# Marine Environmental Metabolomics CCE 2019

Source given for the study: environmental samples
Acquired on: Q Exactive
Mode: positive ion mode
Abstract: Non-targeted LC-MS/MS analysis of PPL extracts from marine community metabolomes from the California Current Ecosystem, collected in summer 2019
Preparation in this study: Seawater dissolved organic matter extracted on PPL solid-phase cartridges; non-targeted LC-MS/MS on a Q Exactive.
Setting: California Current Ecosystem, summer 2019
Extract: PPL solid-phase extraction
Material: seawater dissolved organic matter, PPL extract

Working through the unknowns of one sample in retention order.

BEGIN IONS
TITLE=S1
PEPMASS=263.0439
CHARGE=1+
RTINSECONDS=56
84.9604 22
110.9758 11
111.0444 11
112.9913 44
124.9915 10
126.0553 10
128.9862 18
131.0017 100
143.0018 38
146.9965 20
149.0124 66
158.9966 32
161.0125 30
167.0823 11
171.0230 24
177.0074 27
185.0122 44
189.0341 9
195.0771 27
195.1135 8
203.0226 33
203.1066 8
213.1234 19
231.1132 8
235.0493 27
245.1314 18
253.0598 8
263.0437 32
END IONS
Probably not a sample metabolite as such: calcium adduct ion, CaC8H15O7+.

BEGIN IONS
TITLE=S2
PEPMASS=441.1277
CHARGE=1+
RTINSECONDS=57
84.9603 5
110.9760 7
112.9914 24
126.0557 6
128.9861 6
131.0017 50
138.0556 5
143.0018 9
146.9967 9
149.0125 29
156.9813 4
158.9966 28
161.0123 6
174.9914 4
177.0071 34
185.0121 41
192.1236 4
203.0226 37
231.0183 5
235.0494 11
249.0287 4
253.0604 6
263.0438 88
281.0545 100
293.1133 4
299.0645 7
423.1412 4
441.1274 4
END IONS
Likely metal adduct ion.

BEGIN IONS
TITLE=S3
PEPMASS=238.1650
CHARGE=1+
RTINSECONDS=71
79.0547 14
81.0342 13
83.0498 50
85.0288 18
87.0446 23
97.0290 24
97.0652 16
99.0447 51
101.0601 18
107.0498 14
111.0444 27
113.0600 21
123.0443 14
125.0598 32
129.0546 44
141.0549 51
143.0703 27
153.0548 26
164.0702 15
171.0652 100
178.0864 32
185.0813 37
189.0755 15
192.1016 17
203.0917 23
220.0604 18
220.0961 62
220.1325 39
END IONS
Best ion formula, uncertain: C10H24NO5+. Another ion of the same compound would help confirm this.

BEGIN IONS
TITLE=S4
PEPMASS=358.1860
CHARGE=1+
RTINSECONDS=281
179.0703 23 C10H11O3+
189.0909 22 C12H13O2+
191.1068 21 C12H15O2+
203.1066 21
217.0863 27
217.1220 19
231.1020 31 C14H15O3+
233.1171 18 C14H17O3+
235.0966 27
245.0810 20 C14H13O4+
245.1174 20 C15H17O3+
249.1120 29 C14H17O4+
259.0967 20 C15H15O4+ (loss of C2H13NO3)
259.1333 24 C16H19O3+ (loss of CH9NO4)
263.0918 38 C14H15O5+ (loss of C3H13NO2)
263.1278 18 C15H19O4+ (loss of C2H9NO3)
277.1075 53 C15H17O5+ (loss of C2H11NO2)
277.1434 38 C16H21O4+ (loss of CH7NO3)
281.1027 18 C14H17O6+ (loss of C3H11NO)
291.0864 19
295.1179 55 C15H19O6+ (loss of C2H9NO)
305.1021 42
305.1385 66 C17H21O5+ (loss of 2 H2O + NH3)
309.0972 22
323.1126 100
323.1492 58 C17H23O6+ (loss of H2O + NH3)
341.1231 54
341.1598 30 C17H25O7+ (loss of NH3)
END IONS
Ion C17H28NO7+, likely [M+NH4]+ of C17H24O7; structure open.

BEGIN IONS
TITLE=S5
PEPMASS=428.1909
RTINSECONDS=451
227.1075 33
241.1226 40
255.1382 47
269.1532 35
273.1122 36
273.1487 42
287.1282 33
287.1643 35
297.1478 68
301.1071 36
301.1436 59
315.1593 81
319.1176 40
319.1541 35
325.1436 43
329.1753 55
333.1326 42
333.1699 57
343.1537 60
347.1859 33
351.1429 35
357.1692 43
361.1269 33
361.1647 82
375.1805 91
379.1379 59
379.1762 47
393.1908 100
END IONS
Composition C20H30NO9+; not identified further. A better scan would help confirm this.

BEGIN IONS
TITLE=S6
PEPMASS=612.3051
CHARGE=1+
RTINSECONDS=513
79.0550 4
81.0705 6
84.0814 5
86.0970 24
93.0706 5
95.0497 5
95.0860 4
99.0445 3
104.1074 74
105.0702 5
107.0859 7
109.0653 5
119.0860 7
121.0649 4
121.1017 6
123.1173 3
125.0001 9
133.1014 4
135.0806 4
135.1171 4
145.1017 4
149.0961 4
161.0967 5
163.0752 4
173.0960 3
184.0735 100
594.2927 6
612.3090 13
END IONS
Low-mass fragments fit 121.1017 C9H13+, 119.0860 C9H11+, 107.0859 C8H11+, 105.0702 C8H9+, 104.1074 C5H14NO+, 95.0497 C6H7O+, 86.0970 C5H12N+, 84.0814 C5H10N+, 81.0705 C6H9+. No confident formula. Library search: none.

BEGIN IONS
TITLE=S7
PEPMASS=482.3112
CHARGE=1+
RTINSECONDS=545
81.0704 4
86.0970 4 C5H12N+
93.0704 3
95.0497 3
104.1074 100 C5H14NO+
105.0704 4 C8H9+
107.0862 5 C8H11+
119.0859 4 C9H11+
121.1014 3
132.1021 20 C6H14NO2+
133.1015 4
145.1014 4
159.0805 4
161.0961 3
173.0966 3
217.1230 3
243.1389 3
295.1333 4
309.1481 4
327.1590 3
355.1526 5
373.1645 4
387.1755 4
405.1935 4
415.1750 4
415.2142 3
433.1827 7
482.3109 72 C26H44NO7+ precursor
END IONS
Best ion formula, uncertain: C26H44NO7+.

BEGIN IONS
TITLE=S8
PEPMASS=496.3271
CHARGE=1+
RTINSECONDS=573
79.0549 8 C6H7+
81.0706 12 C6H9+
91.0546 13 C7H7+
93.0704 13 C7H9+
95.0496 10 C6H7O+
95.0860 11 C7H11+
99.0446 10 C5H7O2+
105.0705 16 C8H9+
107.0860 12 C8H11+
109.0654 10 C7H9O+
109.1018 8 C8H13+
119.0860 13 C9H11+
121.1016 8 C9H13+
123.0808 9 C8H11O+
131.0856 9 C10H11+
133.1012 12 C10H13+
135.0807 9 C9H11O+
145.1013 10 C11H13+
157.1008 9 C12H13+
171.1176 8 C13H15+
173.0965 9 C12H13O+
177.0918 8 C11H13O2+
309.1489 8
369.1697 8
387.1804 8
411.2180 8
447.1993 14
496.3283 100 C27H46NO7+ precursor
END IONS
Best ion formula, uncertain: C27H46NO7+.

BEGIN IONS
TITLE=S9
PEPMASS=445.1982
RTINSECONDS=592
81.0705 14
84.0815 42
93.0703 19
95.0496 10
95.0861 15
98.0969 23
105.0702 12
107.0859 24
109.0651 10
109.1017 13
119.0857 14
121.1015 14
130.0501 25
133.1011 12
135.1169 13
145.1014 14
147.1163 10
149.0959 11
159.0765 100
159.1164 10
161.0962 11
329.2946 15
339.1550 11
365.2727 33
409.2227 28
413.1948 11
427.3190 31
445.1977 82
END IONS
Losses from the precursor: HCl to 409.2227. Low-mass fragments fit 161.0962 C11H13O+, 159.0765 C6H11N2O3+, 145.1014 C11H13+, 135.1169 C10H15+, 133.1011 C10H13+, 130.0501 C5H8NO3+, 121.1015 C9H13+, 119.0857 C9H11+, 109.1017 C8H13+, 109.0651 C7H9O+, 107.0859 C8H11+, 105.0702 C8H9+, 98.0969 C6H12N+, 95.0861 C7H11+, 95.0496 C6H7O+, 93.0703 C7H9+, 84.0815 C5H10N+, 81.0705 C6H9+. No confident formula. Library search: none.

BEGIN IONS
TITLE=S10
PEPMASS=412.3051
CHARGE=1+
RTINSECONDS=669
83.0861 4 C6H11+
84.0450 43 C4H6NO+
85.0656 4
89.0425 3
95.0859 6 C7H11+
97.1018 4
98.0606 19 C5H8NO+
109.1016 4 C8H13+
111.0812 4
116.0710 46 C5H10NO2+
121.1020 6 C9H13+
135.1177 4
144.0657 100 C6H10NO3+
145.1012 4 C11H13+
157.1005 4
158.0809 18 C7H12NO3+
158.1053 5
159.0654 4
173.1323 10 C13H17+
174.1355 4
176.0920 43 C7H14NO4+
187.1118 3
189.1275 8 C13H17O+
190.1309 5
231.1382 11
237.2212 5 C16H29O+
352.2852 5 C21H38NO3+ (loss of C2H4O2)
412.3018 13
END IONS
Ion C23H42NO5+, likely [M+H]+ of C23H41NO5; structure open.
Candidates for C23H41NO5 [M+H]+, with the chance of each: 11% CCCCCCCCCCCCCC=CC(=O)NC(CCC(=O)OC)C(=O)OC (in silico) | 89% other

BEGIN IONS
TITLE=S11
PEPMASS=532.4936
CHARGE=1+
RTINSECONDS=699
81.0705 1
85.1017 1
89.0601 2
95.0864 3
109.1014 2
227.2006 100 C14H27O2+
241.2162 29 C15H29O2+
255.2319 16 C16H31O2+
283.2644 5 C18H35O2+
END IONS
Best ion formula, uncertain: C31H66NO5+.
Candidates for C31H62O5 [M+NH4]+, with the chance of each: 42% 2-[2-(2-tridecoxyethoxy)ethoxy]ethyl dodecanoate, CCCCCCCCCCCCCOCCOCCOCCOC(=O)CCCCCCCCCCC | 58% other

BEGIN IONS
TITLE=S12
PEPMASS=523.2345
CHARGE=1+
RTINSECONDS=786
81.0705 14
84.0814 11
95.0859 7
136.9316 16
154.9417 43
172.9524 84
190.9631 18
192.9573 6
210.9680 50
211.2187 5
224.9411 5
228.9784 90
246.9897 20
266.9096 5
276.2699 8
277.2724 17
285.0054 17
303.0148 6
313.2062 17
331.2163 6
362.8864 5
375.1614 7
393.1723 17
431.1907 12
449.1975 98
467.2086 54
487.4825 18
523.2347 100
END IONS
Low-mass fragments fit 95.0859 C7H11+, 84.0814 C5H10N+, 81.0705 C6H9+. No confident formula. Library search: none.
